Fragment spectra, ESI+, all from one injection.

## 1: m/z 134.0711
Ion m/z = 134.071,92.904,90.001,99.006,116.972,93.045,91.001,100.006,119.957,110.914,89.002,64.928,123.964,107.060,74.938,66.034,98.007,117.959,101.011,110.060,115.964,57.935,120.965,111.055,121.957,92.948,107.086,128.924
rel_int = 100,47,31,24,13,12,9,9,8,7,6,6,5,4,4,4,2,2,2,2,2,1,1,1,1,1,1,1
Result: Tentative composition C7H8N3+. A better scan would help confirm this. tR 11.8 min.

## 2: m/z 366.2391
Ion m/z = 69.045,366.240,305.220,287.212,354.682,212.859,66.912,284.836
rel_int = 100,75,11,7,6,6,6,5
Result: Candidate ion formulas, none certain: C19H32N3O4+ 0.13. Low-mass fragments fit 69.045 C3H5N2+. tR 3.4 min.

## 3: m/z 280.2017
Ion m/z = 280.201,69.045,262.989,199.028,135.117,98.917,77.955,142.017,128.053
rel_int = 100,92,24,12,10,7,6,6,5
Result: Tentative composition C15H26N3O2+. A better scan would help confirm this. tR 2.2 min.
Peaks:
- 280.201 precursor
- 135.117 C10H15+
- 69.045 C3H5N2+

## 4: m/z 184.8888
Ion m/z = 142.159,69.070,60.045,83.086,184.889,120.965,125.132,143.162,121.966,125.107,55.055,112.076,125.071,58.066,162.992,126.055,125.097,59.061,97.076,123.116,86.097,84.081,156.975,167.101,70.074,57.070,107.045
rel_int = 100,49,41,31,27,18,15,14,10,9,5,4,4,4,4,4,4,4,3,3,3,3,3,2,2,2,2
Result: Unknown. tR 11.8 min.

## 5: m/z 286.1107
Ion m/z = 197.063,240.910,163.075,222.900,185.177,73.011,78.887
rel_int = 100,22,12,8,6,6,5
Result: Candidate ion formulas, none certain: C13H20NO4S+ 0.41. tR 4.6 min.

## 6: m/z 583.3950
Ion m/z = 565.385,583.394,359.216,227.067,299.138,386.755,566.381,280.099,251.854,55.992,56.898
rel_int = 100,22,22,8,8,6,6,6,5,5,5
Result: Candidate ion formulas, none certain: C31H55N2O8+ 0.84. Top candidate: [M+H]+ of C31H54N2O8. Under C31H55N2O8+: fragment formulas: 565.385 C31H53N2O7+, 359.216 C17H31N2O6+, 299.138 C17H19N2O3+, 227.067 C9H11N2O5+. Losses from the precursor: H2O to 565.385. tR 8.3 min.

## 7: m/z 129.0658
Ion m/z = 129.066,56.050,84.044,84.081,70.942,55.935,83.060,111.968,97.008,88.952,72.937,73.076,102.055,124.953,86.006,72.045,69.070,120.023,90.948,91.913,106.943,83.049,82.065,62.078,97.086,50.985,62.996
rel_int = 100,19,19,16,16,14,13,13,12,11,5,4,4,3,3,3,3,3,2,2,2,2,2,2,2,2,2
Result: Tentative composition C5H9N2O2+. This spectrum alone may not be enough to confirm it. tR 0.8 min.

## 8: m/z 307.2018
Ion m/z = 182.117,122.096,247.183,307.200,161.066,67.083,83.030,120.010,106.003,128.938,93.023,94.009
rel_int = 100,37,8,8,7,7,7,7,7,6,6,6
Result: Ion C17H27N2O3+, likely [M+H]+ of C17H26N2O3; structure open. A better scan would help confirm this. tR 4.1 min.
Peaks:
- 307.200 precursor
- 182.117 C10H16NO2+
- 122.096 C8H12N+

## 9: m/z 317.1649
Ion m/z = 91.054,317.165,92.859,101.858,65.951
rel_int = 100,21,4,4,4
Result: Ion C21H21N2O+, likely [M+H]+ of C21H20N2O; structure open. tR 6.1 min.
Peaks:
- 317.165 precursor
- 91.054 C7H7+

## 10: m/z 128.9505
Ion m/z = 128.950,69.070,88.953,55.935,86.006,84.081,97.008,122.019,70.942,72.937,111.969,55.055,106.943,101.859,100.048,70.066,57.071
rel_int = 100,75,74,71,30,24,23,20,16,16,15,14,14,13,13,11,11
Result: Probably not a sample metabolite as such: iron adduct ion, FeC2H3NO2+. A better scan would help confirm this. tR 3.7 min.

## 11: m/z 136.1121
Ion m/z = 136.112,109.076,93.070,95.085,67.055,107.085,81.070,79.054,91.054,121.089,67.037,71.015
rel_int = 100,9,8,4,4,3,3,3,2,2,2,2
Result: The ion is C9H14N+. tR 6.4 min.
Peaks:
- 136.112 precursor
- 121.089 C8H11N+•
- 107.085 C8H11+ (CH3N lost)
- 95.085 C7H11+ (C2H3N lost)
- 93.070 C7H9+ (C2H5N lost)
- 91.054 C7H7+ (C2H7N lost)
- 81.070 C6H9+ (C3H5N lost)
- 79.054 C6H7+ (C3H7N lost)
- 67.055 C5H7+ (C4H7N lost)

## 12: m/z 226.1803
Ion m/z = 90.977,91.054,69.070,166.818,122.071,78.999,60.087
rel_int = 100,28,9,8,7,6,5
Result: Tentative composition C13H24NO2+. A better scan would help confirm this. Some main peaks are unassigned, so the spectrum may be mixed. tR 8.2 min.

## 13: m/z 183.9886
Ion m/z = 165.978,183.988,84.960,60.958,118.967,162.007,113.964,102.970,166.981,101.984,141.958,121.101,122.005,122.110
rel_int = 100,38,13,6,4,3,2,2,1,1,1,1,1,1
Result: Reads as inorganic or metal-containing ion. tR 3.9 min.

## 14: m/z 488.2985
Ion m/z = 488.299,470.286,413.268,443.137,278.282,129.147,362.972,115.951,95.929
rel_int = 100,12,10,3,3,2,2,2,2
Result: Tentatively glycocholic acid, CC(CCC(=O)NCC(=O)O)C1CCC2C3C(O)CC4CC(O)CCC4(C)C3CC(O)C12C or a related isomer (C26H43NO6, [M+Na]+). Likely class: Steroids and steroid derivatives. tR 4.5 min.
Candidates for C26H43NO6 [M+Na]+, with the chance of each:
- CC(CCC(=O)NCC(=O)O)C1CCC2C3CC(O)C4CC(O)CCC4(C)C3CC(O)C12C, p=10%
- CC(CCC(=O)NCC(=O)O)C1CCC2C3(O)CCC4CC(O)CCC4(C)C3CC(O)C12C, p=7%
- CC(CCC(=O)O)C1CCC2C3C(O)CC4CC(OC(=O)CN)CCC4(C)C3CC(O)C12C, p=3%
- glycocholic acid, CC(CCC(=O)NCC(=O)O)C1CCC2C3C(O)CC4CC(O)CCC4(C)C3CC(O)C12C, p=3%
- something else, p=77%
Peaks:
- 488.299 precursor
- 470.286 C26H41NNaO5+ (H2O lost)
- 413.268 C26H37O4+ (H6NNaO2 lost)
- 278.282 C17H37NNa+

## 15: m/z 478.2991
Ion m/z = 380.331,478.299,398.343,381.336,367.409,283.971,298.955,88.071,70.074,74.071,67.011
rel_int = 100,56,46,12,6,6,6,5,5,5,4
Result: Tentative composition C27H44NO4S+. Likely class: Steroids and steroid derivatives. tR 4.2 min.
Peaks:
- 478.299 precursor
- 398.343 C27H44NO+ (SO3 lost)
- 380.331 C27H42N+ (H2O4S lost)

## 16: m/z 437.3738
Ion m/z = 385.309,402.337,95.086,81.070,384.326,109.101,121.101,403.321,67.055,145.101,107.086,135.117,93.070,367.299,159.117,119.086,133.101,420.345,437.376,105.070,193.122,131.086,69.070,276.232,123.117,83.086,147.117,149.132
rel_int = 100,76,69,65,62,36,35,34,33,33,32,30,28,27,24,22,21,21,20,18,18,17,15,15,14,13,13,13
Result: Tentative composition C26H49N2O3+. A better scan would help confirm this. tR 6.3 min.
Peaks:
- 437.376 precursor
- 402.337 C26H44NO2+ (H2O + NH3 lost)
- 384.326 C26H42NO+ (2 H2O + NH3 lost)
- 276.232 C18H30NO+
- 193.122 C12H17O2+
- 159.117 C12H15+
- 149.132 C11H17+
- 147.117 C11H15+
- 145.101 C11H13+
- 135.117 C10H15+
- 133.101 C10H13+
- 131.086 C10H11+
- 123.117 C9H15+
- 121.101 C9H13+
- 119.086 C9H11+
- 109.101 C8H13+
- 107.086 C8H11+
- 105.070 C8H9+
- 95.086 C7H11+
- 93.070 C7H9+
- 83.086 C6H11+
- 81.070 C6H9+
- 69.070 C5H9+
- 67.055 C5H7+

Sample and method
Sample origin: Homo sapiens
Acquired on: Q Exactive
Material: blood plasma
Clinical group: sleep deprivation
Sampling clock time: 5:20
Method: C18 positive mode Q Exactive
Time: Visit1
Extract: methanol-water (4:1)
Dataset: ONR Primary - Human-Plasma
